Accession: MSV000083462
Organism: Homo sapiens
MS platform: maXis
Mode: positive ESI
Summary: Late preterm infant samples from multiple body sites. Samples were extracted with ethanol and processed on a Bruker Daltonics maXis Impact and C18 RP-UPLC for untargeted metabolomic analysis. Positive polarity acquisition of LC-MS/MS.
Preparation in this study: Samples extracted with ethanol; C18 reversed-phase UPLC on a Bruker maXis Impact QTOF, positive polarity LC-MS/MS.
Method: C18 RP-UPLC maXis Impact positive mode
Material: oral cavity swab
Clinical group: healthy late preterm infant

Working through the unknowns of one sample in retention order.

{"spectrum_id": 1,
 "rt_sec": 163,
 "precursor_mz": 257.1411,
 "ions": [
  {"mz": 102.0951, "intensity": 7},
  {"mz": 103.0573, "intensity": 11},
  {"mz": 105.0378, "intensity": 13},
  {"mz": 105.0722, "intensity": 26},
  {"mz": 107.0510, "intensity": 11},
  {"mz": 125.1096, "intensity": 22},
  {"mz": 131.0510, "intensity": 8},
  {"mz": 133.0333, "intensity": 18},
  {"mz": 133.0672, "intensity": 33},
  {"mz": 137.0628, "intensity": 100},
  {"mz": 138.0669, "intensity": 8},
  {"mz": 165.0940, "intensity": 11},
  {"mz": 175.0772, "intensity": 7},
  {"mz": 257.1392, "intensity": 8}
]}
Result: Likely formula C13H20O5 ([M+H]+, ion C13H21O5+). Much of the strong signal is not assigned to this ion.

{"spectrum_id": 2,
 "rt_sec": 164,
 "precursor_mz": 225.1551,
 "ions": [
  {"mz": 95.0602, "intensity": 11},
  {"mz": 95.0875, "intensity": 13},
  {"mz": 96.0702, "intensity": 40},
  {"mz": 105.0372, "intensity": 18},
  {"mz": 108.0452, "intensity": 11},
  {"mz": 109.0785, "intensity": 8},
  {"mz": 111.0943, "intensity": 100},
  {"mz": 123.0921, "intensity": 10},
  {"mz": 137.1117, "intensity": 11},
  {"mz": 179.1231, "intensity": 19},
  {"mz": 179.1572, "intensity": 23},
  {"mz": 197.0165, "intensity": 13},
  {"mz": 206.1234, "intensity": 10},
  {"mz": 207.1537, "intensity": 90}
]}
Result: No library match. No confident formula.

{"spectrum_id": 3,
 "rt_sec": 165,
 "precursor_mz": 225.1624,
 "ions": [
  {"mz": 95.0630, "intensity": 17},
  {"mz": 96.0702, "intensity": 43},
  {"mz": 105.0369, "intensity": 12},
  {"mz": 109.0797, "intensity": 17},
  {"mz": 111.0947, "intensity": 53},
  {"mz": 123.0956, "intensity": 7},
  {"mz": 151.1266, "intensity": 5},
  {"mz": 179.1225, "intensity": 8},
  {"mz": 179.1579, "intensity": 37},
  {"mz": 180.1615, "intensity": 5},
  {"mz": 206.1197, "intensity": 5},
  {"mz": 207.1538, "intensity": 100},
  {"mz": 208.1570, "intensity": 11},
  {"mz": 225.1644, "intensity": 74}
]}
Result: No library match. No confident formula. Losses from the precursor: H2O to 207.1538, CH2O2 to 179.1579.

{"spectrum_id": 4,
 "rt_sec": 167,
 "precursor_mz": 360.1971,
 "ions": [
  {"mz": 70.0678, "intensity": 63},
  {"mz": 105.0363, "intensity": 92},
  {"mz": 106.0385, "intensity": 7},
  {"mz": 116.0732, "intensity": 61, "annotation": "C5H10NO2+"},
  {"mz": 120.0836, "intensity": 76, "annotation": "C5H14NS+"},
  {"mz": 121.0892, "intensity": 7},
  {"mz": 163.0785, "intensity": 97},
  {"mz": 164.0827, "intensity": 11},
  {"mz": 213.1236, "intensity": 6, "annotation": "C10H17N2O3+"},
  {"mz": 215.0239, "intensity": 7},
  {"mz": 217.1372, "intensity": 100},
  {"mz": 218.1424, "intensity": 11},
  {"mz": 245.1335, "intensity": 14, "annotation": "C11H21N2O2S+"},
  {"mz": 263.1460, "intensity": 24, "annotation": "C11H23N2O3S+ (loss of C5H7NO)"}
]}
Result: Likely formula C16H29N3O4S ([M+H]+, ion C16H30N3O4S+). This scan alone may not settle the call. Confidence 0.77.

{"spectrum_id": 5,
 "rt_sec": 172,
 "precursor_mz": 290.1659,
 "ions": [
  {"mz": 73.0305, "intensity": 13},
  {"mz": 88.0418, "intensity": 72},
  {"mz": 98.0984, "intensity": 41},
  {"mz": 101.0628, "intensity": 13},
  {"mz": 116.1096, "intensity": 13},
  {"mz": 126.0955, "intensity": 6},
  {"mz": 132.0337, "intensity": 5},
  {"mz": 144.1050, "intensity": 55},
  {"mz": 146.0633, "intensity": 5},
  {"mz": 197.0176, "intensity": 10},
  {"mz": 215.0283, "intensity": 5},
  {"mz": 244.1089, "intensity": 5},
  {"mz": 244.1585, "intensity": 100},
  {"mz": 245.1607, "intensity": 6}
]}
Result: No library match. No confident formula. Fragments with one fitting formula: 116.1096 C6H14NO+, 98.0984 C6H12N+, 73.0305 C3H5O2+.

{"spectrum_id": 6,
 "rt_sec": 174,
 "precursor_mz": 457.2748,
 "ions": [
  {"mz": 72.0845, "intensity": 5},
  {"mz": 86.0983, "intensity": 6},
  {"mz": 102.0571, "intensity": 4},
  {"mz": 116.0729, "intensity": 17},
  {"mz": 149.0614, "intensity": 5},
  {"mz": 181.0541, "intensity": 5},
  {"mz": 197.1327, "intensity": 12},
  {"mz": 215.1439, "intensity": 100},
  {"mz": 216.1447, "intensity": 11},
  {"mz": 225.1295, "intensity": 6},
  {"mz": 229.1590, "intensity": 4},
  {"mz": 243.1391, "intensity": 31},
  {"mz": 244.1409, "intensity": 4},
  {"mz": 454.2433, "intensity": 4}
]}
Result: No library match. Formula candidates: C23H41N2O5S+ 0.18. Fragments with one fitting formula: 116.0729 C5H10NO2+, 86.0983 C5H12N+.

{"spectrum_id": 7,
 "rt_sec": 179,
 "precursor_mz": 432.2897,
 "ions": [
  {"mz": 87.0472, "intensity": 5},
  {"mz": 89.0623, "intensity": 90},
  {"mz": 90.0649, "intensity": 4},
  {"mz": 133.0890, "intensity": 100},
  {"mz": 134.0918, "intensity": 8},
  {"mz": 175.0993, "intensity": 3},
  {"mz": 177.1166, "intensity": 36},
  {"mz": 178.1187, "intensity": 3},
  {"mz": 221.1422, "intensity": 5},
  {"mz": 249.0680, "intensity": 3},
  {"mz": 327.2076, "intensity": 3},
  {"mz": 371.2373, "intensity": 3},
  {"mz": 415.2636, "intensity": 15, "annotation": "C24H35N2O4+ (loss of NH3)"},
  {"mz": 416.2660, "intensity": 3}
]}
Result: Ion formula probably C24H38N3O4+. This scan alone may not settle the call. Confidence 0.69.

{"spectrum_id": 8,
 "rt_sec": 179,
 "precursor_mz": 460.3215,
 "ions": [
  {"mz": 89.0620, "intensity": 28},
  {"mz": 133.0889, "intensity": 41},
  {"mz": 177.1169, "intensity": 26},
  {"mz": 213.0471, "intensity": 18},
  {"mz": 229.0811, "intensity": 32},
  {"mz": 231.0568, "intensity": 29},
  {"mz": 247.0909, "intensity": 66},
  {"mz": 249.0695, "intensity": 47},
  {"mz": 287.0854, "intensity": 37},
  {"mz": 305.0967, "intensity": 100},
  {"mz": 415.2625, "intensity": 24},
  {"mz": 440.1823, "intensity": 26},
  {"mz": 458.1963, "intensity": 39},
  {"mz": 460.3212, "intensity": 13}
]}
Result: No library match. No confident formula. Losses from the precursor: C2H7N to 415.2625. Fragments with one fitting formula: 89.0620 C4H9O2+. Possible markers: 89.0620 (polyethylene glycol unit).

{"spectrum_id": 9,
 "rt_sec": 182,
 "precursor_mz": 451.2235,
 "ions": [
  {"mz": 165.0580, "intensity": 3},
  {"mz": 207.1007, "intensity": 1},
  {"mz": 231.0599, "intensity": 2},
  {"mz": 233.0829, "intensity": 4, "annotation": "C13H13O4+"},
  {"mz": 239.1303, "intensity": 4, "annotation": "C13H19O4+"},
  {"mz": 249.0720, "intensity": 4, "annotation": "C11H14NaO5+"},
  {"mz": 265.1450, "intensity": 3},
  {"mz": 267.1653, "intensity": 2},
  {"mz": 308.2065, "intensity": 2, "annotation": "C21H26NO+"},
  {"mz": 347.1039, "intensity": 2},
  {"mz": 393.2188, "intensity": 24},
  {"mz": 394.2202, "intensity": 6},
  {"mz": 449.2396, "intensity": 2},
  {"mz": 451.2251, "intensity": 100, "annotation": "C24H32N2NaO5+ (precursor)"}
]}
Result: Ion formula probably C24H32N2NaO5+. Confidence 0.54.
Possible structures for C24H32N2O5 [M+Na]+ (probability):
- Bedoradrine, CN(C)C(=O)COc1ccc2c(c1)CC(NCC(O)c1ccc(O)c(CCO)c1)CC2, p=0.10
- none of these, p=0.90

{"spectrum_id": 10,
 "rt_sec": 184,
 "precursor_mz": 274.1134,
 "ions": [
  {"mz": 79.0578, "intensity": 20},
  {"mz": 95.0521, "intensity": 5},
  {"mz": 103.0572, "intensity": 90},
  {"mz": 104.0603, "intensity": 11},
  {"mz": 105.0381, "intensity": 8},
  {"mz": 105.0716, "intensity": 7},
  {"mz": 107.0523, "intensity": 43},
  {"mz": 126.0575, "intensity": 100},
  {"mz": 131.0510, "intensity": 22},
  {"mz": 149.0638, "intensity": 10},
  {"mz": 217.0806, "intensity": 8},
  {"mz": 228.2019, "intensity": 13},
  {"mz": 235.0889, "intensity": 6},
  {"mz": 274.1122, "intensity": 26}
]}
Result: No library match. No confident formula. Fragments with one fitting formula: 126.0575 C6H8NO2+.

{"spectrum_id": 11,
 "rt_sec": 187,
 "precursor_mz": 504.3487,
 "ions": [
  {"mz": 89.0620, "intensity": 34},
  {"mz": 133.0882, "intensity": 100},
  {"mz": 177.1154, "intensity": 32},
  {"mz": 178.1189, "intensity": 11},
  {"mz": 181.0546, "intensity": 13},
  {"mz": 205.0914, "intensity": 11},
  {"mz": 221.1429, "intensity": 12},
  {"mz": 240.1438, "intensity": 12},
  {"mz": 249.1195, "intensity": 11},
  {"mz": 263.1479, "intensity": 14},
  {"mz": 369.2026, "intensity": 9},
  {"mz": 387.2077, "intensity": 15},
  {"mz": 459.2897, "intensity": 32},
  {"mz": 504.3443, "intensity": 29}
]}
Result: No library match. No confident formula. Losses from the precursor: C2H7N to 459.2897. Fragments with one fitting formula: 89.0620 C4H9O2+. Possible markers: 89.0620 (polyethylene glycol unit).

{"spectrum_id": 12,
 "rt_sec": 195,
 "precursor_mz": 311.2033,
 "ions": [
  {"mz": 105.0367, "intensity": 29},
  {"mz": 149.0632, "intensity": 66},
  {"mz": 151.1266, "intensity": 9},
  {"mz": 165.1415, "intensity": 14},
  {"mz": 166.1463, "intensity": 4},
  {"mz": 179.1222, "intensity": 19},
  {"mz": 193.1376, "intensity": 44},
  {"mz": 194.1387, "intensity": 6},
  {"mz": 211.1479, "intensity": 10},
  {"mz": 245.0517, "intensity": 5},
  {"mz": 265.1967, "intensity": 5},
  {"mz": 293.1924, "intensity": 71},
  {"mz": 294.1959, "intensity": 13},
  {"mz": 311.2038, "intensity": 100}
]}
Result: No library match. No confident formula. Losses from the precursor: H2O to 293.1924. Fragments with one fitting formula: 165.1415 C10H17N2+.

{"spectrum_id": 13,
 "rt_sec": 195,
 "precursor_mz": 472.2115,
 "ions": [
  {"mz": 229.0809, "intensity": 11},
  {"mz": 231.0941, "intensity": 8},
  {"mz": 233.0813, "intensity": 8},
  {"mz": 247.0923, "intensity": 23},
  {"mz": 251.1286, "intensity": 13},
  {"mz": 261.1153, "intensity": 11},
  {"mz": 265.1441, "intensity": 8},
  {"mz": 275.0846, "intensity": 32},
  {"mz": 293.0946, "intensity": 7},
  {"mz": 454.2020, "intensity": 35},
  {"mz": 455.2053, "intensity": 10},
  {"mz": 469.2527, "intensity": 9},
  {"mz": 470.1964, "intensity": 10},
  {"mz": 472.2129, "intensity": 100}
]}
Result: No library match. Formula candidates: C21H34N3O7S+ 0.10. Losses from the precursor: H2O to 454.2020.

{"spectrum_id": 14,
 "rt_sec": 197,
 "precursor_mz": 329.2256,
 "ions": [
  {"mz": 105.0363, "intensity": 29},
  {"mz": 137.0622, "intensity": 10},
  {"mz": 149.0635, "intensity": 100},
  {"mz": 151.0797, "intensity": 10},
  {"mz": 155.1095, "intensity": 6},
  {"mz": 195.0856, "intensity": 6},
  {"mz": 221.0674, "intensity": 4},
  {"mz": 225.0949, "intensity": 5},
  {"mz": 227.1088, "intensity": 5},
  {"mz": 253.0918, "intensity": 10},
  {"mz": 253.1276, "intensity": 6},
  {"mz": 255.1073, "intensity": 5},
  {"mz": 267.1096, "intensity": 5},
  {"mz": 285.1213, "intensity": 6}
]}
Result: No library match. Formula candidates: C17H33N2O2S+ 0.29. Fragments with one fitting formula: 155.1095 C9H15O2+.

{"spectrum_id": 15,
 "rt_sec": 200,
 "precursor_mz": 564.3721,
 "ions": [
  {"mz": 87.0469, "intensity": 8},
  {"mz": 89.0624, "intensity": 54},
  {"mz": 133.0890, "intensity": 100},
  {"mz": 134.0935, "intensity": 5},
  {"mz": 177.1168, "intensity": 36},
  {"mz": 221.1418, "intensity": 7},
  {"mz": 249.1180, "intensity": 23},
  {"mz": 267.1630, "intensity": 15},
  {"mz": 319.1119, "intensity": 8},
  {"mz": 323.1516, "intensity": 6},
  {"mz": 337.1120, "intensity": 13, "annotation": "C13H21O10+"},
  {"mz": 547.3450, "intensity": 17, "annotation": "C28H51O10+ (loss of NH3)"},
  {"mz": 548.3492, "intensity": 6},
  {"mz": 564.3741, "intensity": 6, "annotation": "C28H54NO10+ (precursor)"}
]}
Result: Ion formula probably C28H54NO10+. This spectrum alone may not be enough to confirm it. Confidence 0.61.

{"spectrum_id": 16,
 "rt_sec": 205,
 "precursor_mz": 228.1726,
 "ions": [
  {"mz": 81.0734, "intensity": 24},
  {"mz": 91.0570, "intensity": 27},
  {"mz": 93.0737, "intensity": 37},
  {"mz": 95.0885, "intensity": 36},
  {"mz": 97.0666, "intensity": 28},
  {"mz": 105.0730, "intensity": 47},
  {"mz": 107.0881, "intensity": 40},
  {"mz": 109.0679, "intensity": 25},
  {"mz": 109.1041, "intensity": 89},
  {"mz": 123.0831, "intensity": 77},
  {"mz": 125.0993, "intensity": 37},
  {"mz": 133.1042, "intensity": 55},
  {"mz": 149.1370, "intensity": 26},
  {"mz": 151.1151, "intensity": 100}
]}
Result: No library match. No confident formula. Fragments with one fitting formula: 123.0831 C8H11O+, 107.0881 C8H11+.

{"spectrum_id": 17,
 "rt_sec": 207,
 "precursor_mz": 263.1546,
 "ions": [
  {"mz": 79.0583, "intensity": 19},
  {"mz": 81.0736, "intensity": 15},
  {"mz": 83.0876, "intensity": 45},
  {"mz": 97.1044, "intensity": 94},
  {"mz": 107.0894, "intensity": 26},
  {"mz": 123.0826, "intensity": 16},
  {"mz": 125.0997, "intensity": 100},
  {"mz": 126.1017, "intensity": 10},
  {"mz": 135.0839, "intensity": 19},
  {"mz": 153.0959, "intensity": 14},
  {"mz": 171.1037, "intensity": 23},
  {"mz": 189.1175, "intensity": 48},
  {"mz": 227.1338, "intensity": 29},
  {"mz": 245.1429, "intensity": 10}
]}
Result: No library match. No confident formula. Losses from the precursor: 2 H2O to 227.1338. Fragments with one fitting formula: 83.0876 C6H11+.

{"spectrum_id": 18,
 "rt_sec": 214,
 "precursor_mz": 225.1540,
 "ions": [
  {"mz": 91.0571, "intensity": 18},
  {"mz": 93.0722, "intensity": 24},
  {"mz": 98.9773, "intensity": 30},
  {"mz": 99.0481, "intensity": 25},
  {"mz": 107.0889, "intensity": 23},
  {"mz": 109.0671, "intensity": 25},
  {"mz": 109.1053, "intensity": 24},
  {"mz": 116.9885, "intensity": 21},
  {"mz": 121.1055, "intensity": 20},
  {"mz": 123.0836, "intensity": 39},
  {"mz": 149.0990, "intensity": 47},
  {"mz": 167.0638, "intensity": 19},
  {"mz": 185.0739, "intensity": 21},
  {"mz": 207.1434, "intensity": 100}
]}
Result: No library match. No confident formula. Losses from the precursor: H2O to 207.1434.

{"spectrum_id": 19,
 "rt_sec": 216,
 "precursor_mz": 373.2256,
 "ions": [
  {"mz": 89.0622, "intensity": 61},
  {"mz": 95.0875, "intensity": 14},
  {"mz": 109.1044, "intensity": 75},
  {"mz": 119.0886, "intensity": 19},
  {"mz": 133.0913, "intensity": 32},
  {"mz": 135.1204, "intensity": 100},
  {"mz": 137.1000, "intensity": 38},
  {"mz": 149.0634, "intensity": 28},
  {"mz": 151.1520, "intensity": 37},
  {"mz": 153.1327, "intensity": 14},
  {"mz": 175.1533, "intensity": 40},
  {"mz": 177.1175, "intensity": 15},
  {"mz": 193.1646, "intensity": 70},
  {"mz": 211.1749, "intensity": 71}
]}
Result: Ion formula probably C19H33O7+. This scan alone may not settle the call. Much of the strong signal is not assigned to this ion.

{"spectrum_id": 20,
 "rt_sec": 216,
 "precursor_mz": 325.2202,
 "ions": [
  {"mz": 131.0900, "intensity": 3},
  {"mz": 165.1444, "intensity": 11},
  {"mz": 179.1210, "intensity": 3},
  {"mz": 193.1391, "intensity": 42},
  {"mz": 194.1410, "intensity": 4},
  {"mz": 211.1484, "intensity": 7, "annotation": "C16H19+"},
  {"mz": 225.1288, "intensity": 9, "annotation": "C16H17O+"},
  {"mz": 279.1786, "intensity": 3},
  {"mz": 279.2118, "intensity": 8, "annotation": "C21H27+ (loss of CH2O2)"},
  {"mz": 307.2097, "intensity": 90, "annotation": "C22H27O+ (loss of H2O)"},
  {"mz": 308.2125, "intensity": 21},
  {"mz": 309.2174, "intensity": 5},
  {"mz": 323.1943, "intensity": 4},
  {"mz": 325.2202, "intensity": 100, "annotation": "C22H29O2+ (precursor)"}
]}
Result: Ion formula probably C22H29O2+. This scan alone may not settle the call. Confidence 0.74.
Possible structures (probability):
- megestrol, CC(=O)C1(O)CCC2C3C=C(C)C4=CC(=O)CCC4(C)C3CCC21C as [M+H-H2O]+, p=0.07
- CC(=O)C1=C(C)CC2C3C=CC4=CC(=O)CCC4(C)C3CCC12C as [M+H]+, p=0.03
- none of these, p=0.90

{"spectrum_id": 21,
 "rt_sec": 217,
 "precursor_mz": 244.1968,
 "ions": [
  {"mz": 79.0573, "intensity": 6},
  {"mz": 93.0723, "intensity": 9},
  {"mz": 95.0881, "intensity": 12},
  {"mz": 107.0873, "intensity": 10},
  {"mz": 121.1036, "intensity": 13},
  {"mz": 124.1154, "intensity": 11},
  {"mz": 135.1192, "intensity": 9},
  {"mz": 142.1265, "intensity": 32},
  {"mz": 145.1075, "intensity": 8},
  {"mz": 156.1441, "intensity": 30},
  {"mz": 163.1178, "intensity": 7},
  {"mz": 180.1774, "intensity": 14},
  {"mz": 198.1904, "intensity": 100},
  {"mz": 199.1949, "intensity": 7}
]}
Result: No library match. No confident formula. Losses from the precursor: CH2O2 to 198.1904.

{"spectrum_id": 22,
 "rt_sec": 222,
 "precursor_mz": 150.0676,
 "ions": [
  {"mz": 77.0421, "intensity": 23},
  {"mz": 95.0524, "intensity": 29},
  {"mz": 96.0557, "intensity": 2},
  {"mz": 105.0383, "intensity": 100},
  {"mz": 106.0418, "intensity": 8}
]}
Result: Ion formula probably C7H8N3O+. This scan alone may not settle the call. Much of the strong signal is not assigned to this ion.

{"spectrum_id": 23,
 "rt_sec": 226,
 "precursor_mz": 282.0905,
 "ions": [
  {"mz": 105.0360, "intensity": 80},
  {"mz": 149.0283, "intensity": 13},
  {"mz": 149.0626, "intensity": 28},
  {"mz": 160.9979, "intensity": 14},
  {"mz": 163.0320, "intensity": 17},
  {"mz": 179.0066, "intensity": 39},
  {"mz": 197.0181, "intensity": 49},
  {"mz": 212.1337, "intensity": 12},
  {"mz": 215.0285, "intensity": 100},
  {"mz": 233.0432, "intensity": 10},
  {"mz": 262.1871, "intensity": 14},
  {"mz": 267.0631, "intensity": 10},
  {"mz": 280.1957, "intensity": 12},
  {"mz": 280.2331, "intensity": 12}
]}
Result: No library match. Formula candidates: C12H16N3O3S+ 0.35.

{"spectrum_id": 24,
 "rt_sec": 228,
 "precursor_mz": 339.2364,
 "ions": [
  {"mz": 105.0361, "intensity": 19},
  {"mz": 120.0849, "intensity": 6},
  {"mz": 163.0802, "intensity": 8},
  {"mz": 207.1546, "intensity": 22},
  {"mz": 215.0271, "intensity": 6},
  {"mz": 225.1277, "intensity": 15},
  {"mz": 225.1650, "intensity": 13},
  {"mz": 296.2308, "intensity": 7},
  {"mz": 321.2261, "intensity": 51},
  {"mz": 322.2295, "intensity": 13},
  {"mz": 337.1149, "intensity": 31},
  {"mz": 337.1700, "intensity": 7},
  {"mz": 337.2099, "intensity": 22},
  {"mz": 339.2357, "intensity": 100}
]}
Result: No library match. No confident formula. Losses from the precursor: H2O to 321.2261, HNCO to 296.2308.

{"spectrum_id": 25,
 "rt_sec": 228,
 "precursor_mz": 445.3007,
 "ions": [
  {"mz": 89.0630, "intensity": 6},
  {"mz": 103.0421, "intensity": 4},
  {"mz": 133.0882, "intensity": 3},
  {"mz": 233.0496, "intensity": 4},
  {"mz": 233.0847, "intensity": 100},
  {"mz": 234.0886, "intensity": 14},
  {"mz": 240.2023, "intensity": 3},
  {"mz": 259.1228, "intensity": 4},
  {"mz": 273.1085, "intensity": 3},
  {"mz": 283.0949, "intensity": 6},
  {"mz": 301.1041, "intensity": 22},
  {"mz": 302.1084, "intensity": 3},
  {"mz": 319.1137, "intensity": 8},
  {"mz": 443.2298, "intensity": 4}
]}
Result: Ion formula probably C21H41N4O6+. This scan alone may not settle the call.

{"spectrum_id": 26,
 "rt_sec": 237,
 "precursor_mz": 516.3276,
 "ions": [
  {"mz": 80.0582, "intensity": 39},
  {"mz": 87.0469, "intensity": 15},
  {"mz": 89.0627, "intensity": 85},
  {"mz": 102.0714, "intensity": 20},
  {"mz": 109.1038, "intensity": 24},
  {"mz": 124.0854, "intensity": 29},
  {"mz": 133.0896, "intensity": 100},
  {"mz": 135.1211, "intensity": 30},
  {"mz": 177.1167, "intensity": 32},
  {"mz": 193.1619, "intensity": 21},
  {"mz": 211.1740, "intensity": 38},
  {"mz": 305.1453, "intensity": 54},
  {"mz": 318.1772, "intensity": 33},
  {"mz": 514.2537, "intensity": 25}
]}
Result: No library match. No confident formula. Fragments with one fitting formula: 109.1038 C8H13+.

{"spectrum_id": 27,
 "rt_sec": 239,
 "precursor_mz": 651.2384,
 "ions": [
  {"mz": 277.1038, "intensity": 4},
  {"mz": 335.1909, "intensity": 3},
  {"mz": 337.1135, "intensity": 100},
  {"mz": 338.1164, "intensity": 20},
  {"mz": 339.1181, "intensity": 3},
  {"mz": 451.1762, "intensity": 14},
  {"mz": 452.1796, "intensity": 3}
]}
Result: Ion formula probably C34H36N4NaO8+. Confidence 0.64.

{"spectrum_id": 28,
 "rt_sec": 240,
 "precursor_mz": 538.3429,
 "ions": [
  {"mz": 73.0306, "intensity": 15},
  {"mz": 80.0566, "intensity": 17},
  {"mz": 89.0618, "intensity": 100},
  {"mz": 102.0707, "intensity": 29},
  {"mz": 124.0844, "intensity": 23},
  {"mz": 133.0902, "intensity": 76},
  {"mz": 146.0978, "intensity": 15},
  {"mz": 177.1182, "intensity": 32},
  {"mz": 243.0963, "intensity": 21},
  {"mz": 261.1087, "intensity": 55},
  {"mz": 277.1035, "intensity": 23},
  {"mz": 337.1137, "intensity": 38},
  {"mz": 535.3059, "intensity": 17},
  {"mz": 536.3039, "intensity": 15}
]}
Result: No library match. No confident formula. Fragments with one fitting formula: 89.0618 C4H9O2+, 73.0306 C3H5O2+. Possible markers: 89.0618 (polyethylene glycol unit).

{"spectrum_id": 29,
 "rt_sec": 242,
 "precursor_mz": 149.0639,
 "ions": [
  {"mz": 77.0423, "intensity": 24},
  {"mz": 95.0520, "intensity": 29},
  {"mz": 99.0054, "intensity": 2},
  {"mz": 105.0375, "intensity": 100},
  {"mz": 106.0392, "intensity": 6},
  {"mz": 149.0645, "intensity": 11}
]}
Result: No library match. Formula candidates: C6H13O2S+ 0.38.
